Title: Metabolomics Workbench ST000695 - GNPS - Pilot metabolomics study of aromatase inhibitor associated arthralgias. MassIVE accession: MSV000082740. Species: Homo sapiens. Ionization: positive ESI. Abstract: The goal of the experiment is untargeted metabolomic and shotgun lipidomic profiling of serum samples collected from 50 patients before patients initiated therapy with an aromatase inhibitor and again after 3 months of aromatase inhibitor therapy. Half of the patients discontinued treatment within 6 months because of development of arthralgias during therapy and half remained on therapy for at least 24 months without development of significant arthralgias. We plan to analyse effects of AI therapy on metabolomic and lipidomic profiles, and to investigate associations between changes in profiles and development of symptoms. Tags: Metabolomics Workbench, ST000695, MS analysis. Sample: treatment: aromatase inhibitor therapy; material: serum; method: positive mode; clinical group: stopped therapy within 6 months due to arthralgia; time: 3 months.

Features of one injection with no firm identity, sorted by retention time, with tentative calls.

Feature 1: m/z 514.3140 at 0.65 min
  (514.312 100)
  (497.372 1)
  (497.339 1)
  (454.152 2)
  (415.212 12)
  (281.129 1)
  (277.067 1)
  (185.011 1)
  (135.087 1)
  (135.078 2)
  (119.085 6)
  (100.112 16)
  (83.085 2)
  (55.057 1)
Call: Fragments with one fitting formula: 100.112 C6H14N+, 83.085 C6H11+.

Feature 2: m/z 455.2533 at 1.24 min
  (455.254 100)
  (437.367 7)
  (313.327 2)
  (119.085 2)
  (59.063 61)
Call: Ion formula C26H35N2O5+; adduct and structure open. Another ion of the same compound would help confirm this.

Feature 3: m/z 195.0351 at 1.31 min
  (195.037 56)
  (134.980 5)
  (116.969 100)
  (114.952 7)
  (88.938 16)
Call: Likely inorganic or metal-containing ion.

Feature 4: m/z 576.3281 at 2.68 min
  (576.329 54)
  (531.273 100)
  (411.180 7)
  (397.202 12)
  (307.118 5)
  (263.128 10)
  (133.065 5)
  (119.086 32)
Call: Precursor loses C2H7N to 531.273. Fragments with one fitting formula: 119.086 C9H11+. Formula candidates: C28H51NO9P+ (94% of fragment height).

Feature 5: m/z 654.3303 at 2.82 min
  (654.328 15) = C33H54NO8P2+ (precursor)
  (637.301 100) = C33H51O8P2+ (NH3 lost)
  (581.239 42) = C29H43O8P2+ (C4H11N lost)
  (525.178 13) = C25H35O8P2+
  (393.085 4)
Call: Best ion formula, uncertain: C33H54NO8P2+.
Candidates for C33H50O8P2 [M+NH4]+, with the chance of each: CC(C)(C)c1ccc(OP2(=O)OCC3(CO2)COP(=O)(Oc2ccc(C(C)(C)C)cc2C(C)(C)C)OC3)c(C(C)(C)C)c1: 0.38; none of these: 0.62

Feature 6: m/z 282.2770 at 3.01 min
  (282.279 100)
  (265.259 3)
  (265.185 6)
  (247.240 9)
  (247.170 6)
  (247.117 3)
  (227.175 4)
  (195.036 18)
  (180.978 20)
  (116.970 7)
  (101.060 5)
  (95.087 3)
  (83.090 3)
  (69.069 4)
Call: Best ion formula, uncertain: C18H36NO+.

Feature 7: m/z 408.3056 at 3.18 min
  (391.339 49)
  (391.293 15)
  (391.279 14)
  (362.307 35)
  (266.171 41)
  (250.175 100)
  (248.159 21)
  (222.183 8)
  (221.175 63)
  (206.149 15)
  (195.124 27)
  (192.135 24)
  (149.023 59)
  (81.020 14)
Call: Precursor loses NH3 to 391.279.

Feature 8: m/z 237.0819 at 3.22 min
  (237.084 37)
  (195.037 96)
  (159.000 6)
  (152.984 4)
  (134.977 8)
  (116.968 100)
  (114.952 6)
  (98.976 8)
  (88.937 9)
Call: Probably not a sample metabolite as such: calcium adduct ion, CaC8H21O3S+.

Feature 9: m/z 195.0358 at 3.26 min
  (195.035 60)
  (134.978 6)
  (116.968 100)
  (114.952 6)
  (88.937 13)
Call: Likely inorganic or metal-containing ion.

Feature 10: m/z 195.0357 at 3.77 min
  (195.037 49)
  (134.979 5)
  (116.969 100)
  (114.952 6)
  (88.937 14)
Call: Likely inorganic or metal-containing ion.

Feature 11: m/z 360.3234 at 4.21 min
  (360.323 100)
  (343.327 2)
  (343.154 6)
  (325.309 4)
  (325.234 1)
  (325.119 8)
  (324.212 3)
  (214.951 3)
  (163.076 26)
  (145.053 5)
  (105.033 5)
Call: Best ion formula, uncertain: C24H42NO+. This scan alone may not settle the call.

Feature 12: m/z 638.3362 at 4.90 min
  (638.331 12) = C33H54NO7P2+ (precursor)
  (621.305 100)
  (565.244 44) = C29H43O7P2+ (C4H11N lost)
  (509.182 36) = C25H35O7P2+
  (453.121 16) = C21H27O7P2+
  (397.059 4)
  (335.176 16)
  (279.114 11) = C15H20O3P+
  (271.205 10) = C19H27O+
  (223.051 8) = C11H12O3P+
  (215.143 4)
Call: Best ion formula, uncertain: C33H54NO7P2+.
Candidates for C33H50O7P2 [M+NH4]+, with the chance of each: CC(C)(C)c1ccc(OP2OCC3(CO2)COP(=O)(Oc2ccc(C(C)(C)C)cc2C(C)(C)C)OC3)c(C(C)(C)C)c1: 0.39; none of these: 0.61

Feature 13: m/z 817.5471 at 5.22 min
  (817.544 100) = C48H73N4O7+ (precursor)
  (800.516 7) = C48H70N3O7+ (NH3 lost)
  (759.571 6)
  (757.531 6) = C46H69N4O5+ (C2H4O2 lost)
  (744.456 19) = C44H62N3O7+ (C4H11N lost)
  (713.482 5)
  (688.392 72) = C40H54N3O7+
  (632.331 33) = C36H46N3O7+
  (576.269 19) = C32H38N3O7+
  (526.287 4)
  (503.291 3) = C31H39N2O4+
  (470.229 5)
  (219.174 16) = C15H23O+
  (163.111 8) = C11H15O+
Call: Best ion formula, uncertain: C48H73N4O7+. This scan alone may not settle the call.

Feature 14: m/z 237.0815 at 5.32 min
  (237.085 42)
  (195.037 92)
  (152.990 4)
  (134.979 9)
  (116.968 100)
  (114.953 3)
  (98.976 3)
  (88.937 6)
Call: Probably not a sample metabolite as such: calcium adduct ion, CaC8H21O3S+.

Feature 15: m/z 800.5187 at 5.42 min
  (800.518 100) = C44H76NNaO8P+ (precursor)
  (741.446 11) = C41H67NaO8P+ (C3H9N lost)
  (617.451 12)
  (595.473 1)
  (444.226 1) = C23H36NNaO4P+
  (219.171 1) = C13H24NaO+
  (184.073 1)
Call: A weak lead: PC 36:6, C44H76NO8P, [M+Na]+.

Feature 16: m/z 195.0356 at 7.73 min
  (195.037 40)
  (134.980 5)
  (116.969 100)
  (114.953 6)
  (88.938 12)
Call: Likely inorganic or metal-containing ion.

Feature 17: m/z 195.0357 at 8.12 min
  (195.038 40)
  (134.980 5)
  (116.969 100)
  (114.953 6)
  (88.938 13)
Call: Likely inorganic or metal-containing ion.

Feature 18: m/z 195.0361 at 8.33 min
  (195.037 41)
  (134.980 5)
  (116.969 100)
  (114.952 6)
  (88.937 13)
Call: Likely inorganic or metal-containing ion.

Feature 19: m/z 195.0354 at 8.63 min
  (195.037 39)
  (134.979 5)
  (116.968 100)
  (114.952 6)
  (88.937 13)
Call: Likely inorganic or metal-containing ion.

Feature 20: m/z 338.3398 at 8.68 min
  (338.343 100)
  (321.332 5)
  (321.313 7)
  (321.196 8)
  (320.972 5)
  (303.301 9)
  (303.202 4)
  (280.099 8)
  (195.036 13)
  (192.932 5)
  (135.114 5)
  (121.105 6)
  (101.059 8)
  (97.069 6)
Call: Best ion formula, uncertain: C22H44NO+.

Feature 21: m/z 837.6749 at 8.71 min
  (837.677 100) = C47H95N2NaO6P+ (precursor)
  (834.964 1)
  (820.699 1)
  (778.604 23) = C44H86NNaO6P+ (C3H9N lost)
  (654.615 12)
Call: A weak lead: SM 42:1;O2, C47H95N2O6P, [M+Na]+. This scan alone may not settle the call.

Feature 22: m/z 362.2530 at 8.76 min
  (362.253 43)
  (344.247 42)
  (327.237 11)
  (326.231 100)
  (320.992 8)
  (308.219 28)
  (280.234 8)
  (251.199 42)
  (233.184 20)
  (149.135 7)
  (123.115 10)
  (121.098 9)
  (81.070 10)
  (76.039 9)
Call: Fragments with one fitting formula: 81.070 C6H9+, 76.039 C2H6NO2+.

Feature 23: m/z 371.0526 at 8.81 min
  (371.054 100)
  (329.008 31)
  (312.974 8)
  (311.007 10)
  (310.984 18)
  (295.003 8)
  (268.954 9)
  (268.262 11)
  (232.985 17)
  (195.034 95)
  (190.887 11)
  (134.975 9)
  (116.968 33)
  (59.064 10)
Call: Likely metal adduct ion. This scan alone may not settle the call.

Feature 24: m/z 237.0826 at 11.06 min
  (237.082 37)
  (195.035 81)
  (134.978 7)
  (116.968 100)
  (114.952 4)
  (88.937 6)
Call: Probably not a sample metabolite as such: calcium adduct ion, CaC8H21O3S+.

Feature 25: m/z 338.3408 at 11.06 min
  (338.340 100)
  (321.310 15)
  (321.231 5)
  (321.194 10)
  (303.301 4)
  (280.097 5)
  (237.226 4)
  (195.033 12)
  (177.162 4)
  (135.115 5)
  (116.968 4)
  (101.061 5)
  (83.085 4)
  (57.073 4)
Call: Best ion formula, uncertain: C22H44NO+.

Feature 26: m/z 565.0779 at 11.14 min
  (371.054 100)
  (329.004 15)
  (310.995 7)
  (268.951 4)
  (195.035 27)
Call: Formula candidates: C27H22N2O8PS+ (100% of fragment height).

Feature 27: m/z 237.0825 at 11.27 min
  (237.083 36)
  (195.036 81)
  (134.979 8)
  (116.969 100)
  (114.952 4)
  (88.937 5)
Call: Probably not a sample metabolite as such: calcium adduct ion, CaC8H21O3S+.

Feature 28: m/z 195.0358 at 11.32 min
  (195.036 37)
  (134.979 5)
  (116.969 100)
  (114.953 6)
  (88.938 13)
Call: Likely inorganic or metal-containing ion.

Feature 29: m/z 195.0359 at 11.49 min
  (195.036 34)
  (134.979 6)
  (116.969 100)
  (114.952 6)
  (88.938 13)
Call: Likely inorganic or metal-containing ion.
